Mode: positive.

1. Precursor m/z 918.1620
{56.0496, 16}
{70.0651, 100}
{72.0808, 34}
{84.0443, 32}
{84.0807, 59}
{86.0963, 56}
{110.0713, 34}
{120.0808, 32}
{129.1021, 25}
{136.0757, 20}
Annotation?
Small ions: 136.0757 C8H10NO+, 129.1021 C6H13N2O+, 120.0808 C8H10N+, 110.0713 C5H8N3+, 86.0963 C5H12N+, 84.0807 C5H10N+, 84.0443 C4H6NO+, 72.0808 C4H10N+, 70.0651 C4H8N+, 56.0496 C3H6N+. Commonly read as 136.0757 (tyrosine immonium), 120.0808 (phenylalanine immonium), 110.0713 (histidine immonium), though other structures fit. Observed at 5.0 min.

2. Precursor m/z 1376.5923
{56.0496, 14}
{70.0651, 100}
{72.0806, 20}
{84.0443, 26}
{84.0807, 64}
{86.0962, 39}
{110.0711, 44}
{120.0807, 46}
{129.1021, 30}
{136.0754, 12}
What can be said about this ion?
Small ions: 136.0754 C8H10NO+, 129.1021 C6H13N2O+, 120.0807 C8H10N+, 110.0711 C5H8N3+, 86.0962 C5H12N+, 84.0807 C5H10N+, 84.0443 C4H6NO+, 72.0806 C4H10N+, 70.0651 C4H8N+, 56.0496 C3H6N+. Commonly read as 120.0807 (phenylalanine immonium), 110.0711 (histidine immonium), 86.0962 (leucine or isoleucine immonium), though other structures fit. Observed at 5.0 min.

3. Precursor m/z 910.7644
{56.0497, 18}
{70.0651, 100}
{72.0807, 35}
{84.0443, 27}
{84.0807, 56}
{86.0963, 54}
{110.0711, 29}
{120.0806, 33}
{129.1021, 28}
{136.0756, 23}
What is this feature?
Small ions: 136.0756 C8H10NO+, 129.1021 C6H13N2O+, 120.0806 C8H10N+, 110.0711 C5H8N3+, 86.0963 C5H12N+, 84.0807 C5H10N+, 84.0443 C4H6NO+, 72.0807 C4H10N+, 70.0651 C4H8N+, 56.0497 C3H6N+. Commonly read as 136.0756 (tyrosine immonium), 120.0806 (phenylalanine immonium), 110.0711 (histidine immonium), though other structures fit. Observed at 5.0 min.

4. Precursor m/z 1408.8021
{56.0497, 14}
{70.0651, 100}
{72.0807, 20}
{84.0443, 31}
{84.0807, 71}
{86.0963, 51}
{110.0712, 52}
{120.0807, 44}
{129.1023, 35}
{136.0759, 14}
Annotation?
Small ions: 136.0759 C8H10NO+, 129.1023 C6H13N2O+, 120.0807 C8H10N+, 110.0712 C5H8N3+, 86.0963 C5H12N+, 84.0807 C5H10N+, 84.0443 C4H6NO+, 72.0807 C4H10N+, 70.0651 C4H8N+, 56.0497 C3H6N+. Commonly read as 120.0807 (phenylalanine immonium), 110.0712 (histidine immonium), 86.0963 (leucine or isoleucine immonium), though other structures fit. Observed at 5.0 min.

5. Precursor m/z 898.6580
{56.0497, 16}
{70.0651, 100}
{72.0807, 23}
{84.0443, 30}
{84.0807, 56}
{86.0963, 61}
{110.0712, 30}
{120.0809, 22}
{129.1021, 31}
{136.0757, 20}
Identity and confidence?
Small ions: 136.0757 C8H10NO+, 129.1021 C6H13N2O+, 120.0809 C8H10N+, 110.0712 C5H8N3+, 86.0963 C5H12N+, 84.0807 C5H10N+, 84.0443 C4H6NO+, 72.0807 C4H10N+, 70.0651 C4H8N+, 56.0497 C3H6N+. Commonly read as 136.0757 (tyrosine immonium), 120.0809 (phenylalanine immonium), 110.0712 (histidine immonium), though other structures fit. Observed at 5.0 min.

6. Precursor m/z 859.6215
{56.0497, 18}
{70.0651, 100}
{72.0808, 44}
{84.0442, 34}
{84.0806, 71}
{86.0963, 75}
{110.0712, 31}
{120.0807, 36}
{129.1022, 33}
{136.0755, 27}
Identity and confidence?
Small ions: 136.0755 C8H10NO+, 129.1022 C6H13N2O+, 120.0807 C8H10N+, 110.0712 C5H8N3+, 86.0963 C5H12N+, 84.0806 C5H10N+, 84.0442 C4H6NO+, 72.0808 C4H10N+, 70.0651 C4H8N+, 56.0497 C3H6N+. Commonly read as 136.0755 (tyrosine immonium), 120.0807 (phenylalanine immonium), 110.0712 (histidine immonium), though other structures fit. Observed at 5.0 min.

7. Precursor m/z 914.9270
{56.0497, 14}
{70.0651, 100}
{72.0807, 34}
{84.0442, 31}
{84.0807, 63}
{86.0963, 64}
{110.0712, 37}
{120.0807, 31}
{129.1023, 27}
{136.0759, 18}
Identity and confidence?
Small ions: 136.0759 C8H10NO+, 129.1023 C6H13N2O+, 120.0807 C8H10N+, 110.0712 C5H8N3+, 86.0963 C5H12N+, 84.0807 C5H10N+, 84.0442 C4H6NO+, 72.0807 C4H10N+, 70.0651 C4H8N+, 56.0497 C3H6N+. Commonly read as 136.0759 (tyrosine immonium), 120.0807 (phenylalanine immonium), 110.0712 (histidine immonium), though other structures fit. Observed at 5.0 min.

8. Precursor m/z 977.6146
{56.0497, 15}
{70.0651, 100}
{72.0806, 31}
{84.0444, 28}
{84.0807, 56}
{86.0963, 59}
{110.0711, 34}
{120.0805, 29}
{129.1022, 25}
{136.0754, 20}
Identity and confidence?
Small ions: 136.0754 C8H10NO+, 129.1022 C6H13N2O+, 120.0805 C8H10N+, 110.0711 C5H8N3+, 86.0963 C5H12N+, 84.0807 C5H10N+, 84.0444 C4H6NO+, 72.0806 C4H10N+, 70.0651 C4H8N+, 56.0497 C3H6N+. Commonly read as 136.0754 (tyrosine immonium), 120.0805 (phenylalanine immonium), 110.0711 (histidine immonium), though other structures fit. Observed at 5.1 min.

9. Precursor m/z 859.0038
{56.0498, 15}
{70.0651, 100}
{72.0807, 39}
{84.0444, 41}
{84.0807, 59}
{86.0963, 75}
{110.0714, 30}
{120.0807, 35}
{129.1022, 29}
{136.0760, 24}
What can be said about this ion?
Small ions: 136.0760 C8H10NO+, 129.1022 C6H13N2O+, 120.0807 C8H10N+, 110.0714 C5H8N3+, 86.0963 C5H12N+, 84.0807 C5H10N+, 84.0444 C4H6NO+, 72.0807 C4H10N+, 70.0651 C4H8N+, 56.0498 C3H6N+. Commonly read as 136.0760 (tyrosine immonium), 120.0807 (phenylalanine immonium), 110.0714 (histidine immonium), though other structures fit. Observed at 5.1 min.

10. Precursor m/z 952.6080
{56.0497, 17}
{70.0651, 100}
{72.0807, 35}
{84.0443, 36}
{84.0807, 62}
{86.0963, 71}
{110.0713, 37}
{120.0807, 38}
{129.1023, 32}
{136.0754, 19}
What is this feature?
Small ions: 136.0754 C8H10NO+, 129.1023 C6H13N2O+, 120.0807 C8H10N+, 110.0713 C5H8N3+, 86.0963 C5H12N+, 84.0807 C5H10N+, 84.0443 C4H6NO+, 72.0807 C4H10N+, 70.0651 C4H8N+, 56.0497 C3H6N+. Commonly read as 136.0754 (tyrosine immonium), 120.0807 (phenylalanine immonium), 110.0713 (histidine immonium), though other structures fit. Observed at 5.1 min.

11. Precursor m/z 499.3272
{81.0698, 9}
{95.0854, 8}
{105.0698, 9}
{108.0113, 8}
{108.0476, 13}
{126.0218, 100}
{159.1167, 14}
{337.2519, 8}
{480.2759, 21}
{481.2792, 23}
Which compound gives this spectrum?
Ion C27H48NO5S+, likely [M+H]+ of C27H47NO5S; structure open. Likely class: Steroids and steroid derivatives. The selected precursor is its M+1 isotope peak. Observed at 5.1 min.

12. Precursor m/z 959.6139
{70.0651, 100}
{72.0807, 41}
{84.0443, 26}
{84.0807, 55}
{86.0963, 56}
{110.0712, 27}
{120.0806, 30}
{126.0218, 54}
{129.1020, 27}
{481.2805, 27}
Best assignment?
Small ions: 129.1020 C6H13N2O+, 120.0806 C8H10N+, 110.0712 C5H8N3+, 86.0963 C5H12N+, 84.0807 C5H10N+, 84.0443 C4H6NO+, 72.0807 C4H10N+, 70.0651 C4H8N+. Commonly read as 120.0806 (phenylalanine immonium), 110.0712 (histidine immonium), 86.0963 (leucine or isoleucine immonium), though other structures fit. Observed at 5.1 min.

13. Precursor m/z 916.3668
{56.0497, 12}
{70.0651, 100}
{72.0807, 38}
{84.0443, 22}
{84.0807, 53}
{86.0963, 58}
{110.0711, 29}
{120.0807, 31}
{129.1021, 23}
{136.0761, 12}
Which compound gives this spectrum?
Small ions: 136.0761 C8H10NO+, 129.1021 C6H13N2O+, 120.0807 C8H10N+, 110.0711 C5H8N3+, 86.0963 C5H12N+, 84.0807 C5H10N+, 84.0443 C4H6NO+, 72.0807 C4H10N+, 70.0651 C4H8N+, 56.0497 C3H6N+. Commonly read as 120.0807 (phenylalanine immonium), 110.0711 (histidine immonium), 86.0963 (leucine or isoleucine immonium), though other structures fit. Observed at 5.2 min.

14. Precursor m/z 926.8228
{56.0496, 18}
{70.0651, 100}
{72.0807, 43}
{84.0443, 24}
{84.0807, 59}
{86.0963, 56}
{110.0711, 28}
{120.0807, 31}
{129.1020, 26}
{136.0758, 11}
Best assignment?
Small ions: 136.0758 C8H10NO+, 129.1020 C6H13N2O+, 120.0807 C8H10N+, 110.0711 C5H8N3+, 86.0963 C5H12N+, 84.0807 C5H10N+, 84.0443 C4H6NO+, 72.0807 C4H10N+, 70.0651 C4H8N+, 56.0496 C3H6N+. Commonly read as 120.0807 (phenylalanine immonium), 110.0711 (histidine immonium), 86.0963 (leucine or isoleucine immonium), though other structures fit. Observed at 5.2 min.

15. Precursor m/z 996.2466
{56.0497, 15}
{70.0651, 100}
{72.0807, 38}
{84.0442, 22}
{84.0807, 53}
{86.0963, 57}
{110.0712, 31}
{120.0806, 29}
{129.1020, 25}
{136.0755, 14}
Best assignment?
Small ions: 136.0755 C8H10NO+, 129.1020 C6H13N2O+, 120.0806 C8H10N+, 110.0712 C5H8N3+, 86.0963 C5H12N+, 84.0807 C5H10N+, 84.0442 C4H6NO+, 72.0807 C4H10N+, 70.0651 C4H8N+, 56.0497 C3H6N+. Commonly read as 120.0806 (phenylalanine immonium), 110.0712 (histidine immonium), 86.0963 (leucine or isoleucine immonium), though other structures fit. Observed at 5.2 min.

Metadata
Species: Mus musculus
Instrument: Q Exactive
Study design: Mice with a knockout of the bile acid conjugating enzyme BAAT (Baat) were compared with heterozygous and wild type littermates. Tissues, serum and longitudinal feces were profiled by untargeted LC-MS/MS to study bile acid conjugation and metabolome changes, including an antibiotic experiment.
Sample metadata: material: ileum; extract: 70% methanol
Project: BAAT knockout mouse metabolome
